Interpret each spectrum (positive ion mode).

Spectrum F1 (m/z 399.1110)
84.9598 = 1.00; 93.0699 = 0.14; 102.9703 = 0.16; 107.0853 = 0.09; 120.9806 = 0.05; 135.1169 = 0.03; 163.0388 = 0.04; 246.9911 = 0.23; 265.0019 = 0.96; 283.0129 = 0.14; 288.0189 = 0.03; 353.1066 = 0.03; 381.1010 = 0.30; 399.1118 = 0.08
Precursor loses H2O to 381.1010. Fragments with one fitting formula: 107.0853 C8H11+, 93.0699 C7H9+. Formula: undetermined. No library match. Eluted at 499 s.

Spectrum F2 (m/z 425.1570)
83.1115 = 0.04; 90.9766 = 0.06; 164.0831 = 0.96 <C10H12O2+•>; 179.1064 = 1.00 <C11H15O2+>; 221.1165 = 0.19 <C13H17O3+>; 243.0989 = 0.23 <C13H16NaO3+>
Ion formula probably C22H26NaO7+. A better scan would help confirm this. Eluted at 475 s.
Structure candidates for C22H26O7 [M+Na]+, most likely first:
- COc1c(C)c(O)c(C)c(C)c1C(=O)Oc1c(C)c(C)c(C(=O)O)c(OC)c1C (0.18)
- not listed (0.82)

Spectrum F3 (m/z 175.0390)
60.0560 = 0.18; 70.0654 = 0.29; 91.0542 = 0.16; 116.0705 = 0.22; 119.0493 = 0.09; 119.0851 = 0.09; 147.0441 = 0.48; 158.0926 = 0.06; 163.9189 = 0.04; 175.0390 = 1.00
Precursor loses CO to 147.0441. Fragments with one fitting formula: 70.0654 C4H8N+. Commonly read as 70.0654 (proline immonium), though other structures fit. Formula: undetermined. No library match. Eluted at 502 s.

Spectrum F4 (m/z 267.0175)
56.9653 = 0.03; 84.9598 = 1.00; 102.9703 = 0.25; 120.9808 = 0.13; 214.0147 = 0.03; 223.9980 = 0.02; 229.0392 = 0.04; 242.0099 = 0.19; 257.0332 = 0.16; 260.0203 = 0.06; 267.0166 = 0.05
Probably not a sample metabolite as such: calcium adduct ion, CaC10H11O6+. Eluted at 497 s.

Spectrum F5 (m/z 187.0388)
115.0542 = 0.04 <C9H7+ (C2O3 lost)>; 131.0491 = 0.26 <C9H7O+ (C2O2 lost)>; 143.0491 = 0.06 <C10H7O+ (CO2 lost)>; 159.0441 = 0.35 <C10H7O2+ (CO lost)>; 187.0389 = 1.00 <precursor>
Ion C11H7O3+, likely [M+H]+ of C11H6O3; structure open. Class: Coumarins and derivatives. Eluted at 496 s.
Structure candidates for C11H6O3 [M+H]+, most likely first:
- angelicin, O=c1ccc2ccc3occc3c2o1 (0.27)
- Pseudoisopsoralen, O=c1ccc2ccc3ccoc3c2o1 (0.07)
- pyrano[3,2-b][1]benzofuran-2-one, O=c1ccc2oc3ccccc3c2o1 (0.05)
- Psoralen, O=c1ccc2cc3ccoc3cc2o1 (0.05)
- not listed (0.56)

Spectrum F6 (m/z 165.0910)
56.9652 = 0.05; 79.0543 = 0.05 <C6H7+ (C4H6O2 lost)>; 84.9598 = 0.04; 91.0543 = 0.07 <C7H7+ (C3H6O2 lost)>; 103.0545 = 0.04; 105.0698 = 0.79 <C8H9+ (C2H4O2 lost)>; 109.0647 = 0.03; 117.0698 = 0.12 <C9H9+ (CH4O2 lost)>; 124.0361 = 0.04; 124.0523 = 0.04; 133.0424 = 0.04; 133.0646 = 0.86 <C9H9O+ (CH4O lost)>; 137.0596 = 1.00 <C8H9O2+ (C2H4 lost)>; 165.0910 = 0.39 <precursor>
Likely Isoeugenol, CC=Cc1ccc(O)c(OC)c1 or a close isomer (C10H12O2, [M+H]+). Eluted at 477 s.
Structure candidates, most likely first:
- Isoeugenol, CC=Cc1ccc(O)c(OC)c1 as [M+H]+ (0.18)
- 4-(1-hydroxypropyl)-2-methoxyphenol, CCC(O)c1ccc(O)c(OC)c1 as [M+H-H2O]+ (0.09)
- 4-[(2S)-2-hydroxypropyl]-2-methoxyphenol, COc1cc(CC(C)O)ccc1O as [M+H-H2O]+ (0.05)
- 2-methoxy-5-[(E)-prop-1-enyl]phenol, CC=Cc1ccc(OC)c(O)c1 as [M+H]+ (0.03)
- not listed (0.65)

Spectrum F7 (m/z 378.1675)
50.0185 = 0.04; 82.0265 = 0.08 <C2H5NNaO+>; 90.9235 = 0.04; 98.9521 = 0.04; 148.0731 = 0.21 <C7H11NNaO+>; 149.0809 = 0.31 <C6H13O4+>; 178.1371 = 0.04; 185.0211 = 0.10 <C9H6NaO3+>; 216.1366 = 0.23 <C12H19NNaO+>; 279.0763 = 0.06; 345.7708 = 0.04; 378.1678 = 1.00 <precursor>
Ion C21H25NNaO4+, likely [M+Na]+ of C21H25NO4; structure open. Eluted at 466 s.

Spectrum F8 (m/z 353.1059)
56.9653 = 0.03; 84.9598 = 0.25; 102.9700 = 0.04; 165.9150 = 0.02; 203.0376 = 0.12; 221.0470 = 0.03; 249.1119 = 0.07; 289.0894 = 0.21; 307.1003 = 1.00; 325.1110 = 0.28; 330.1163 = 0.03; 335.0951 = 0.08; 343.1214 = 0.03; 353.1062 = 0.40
Precursor loses CO to 325.1110, CH2O2 to 307.1003, CH2O2 + H2O to 289.0894. Candidate ion formulas, none certain: C16H19FN2O4P+ (67% of fragment height); C17H21O6S+ (67% of fragment height). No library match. Eluted at 478 s.

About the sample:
Mass spectrometer: Q Exactive
Preparation in this study: Natural product library plates analysed by LC-MS/MS, Q Exactive, positive ionisation mode.
Material: natural product library plate
Method: Q Exactive, positive mode
Study: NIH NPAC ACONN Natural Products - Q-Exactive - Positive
Tags: Natural Products
MassIVE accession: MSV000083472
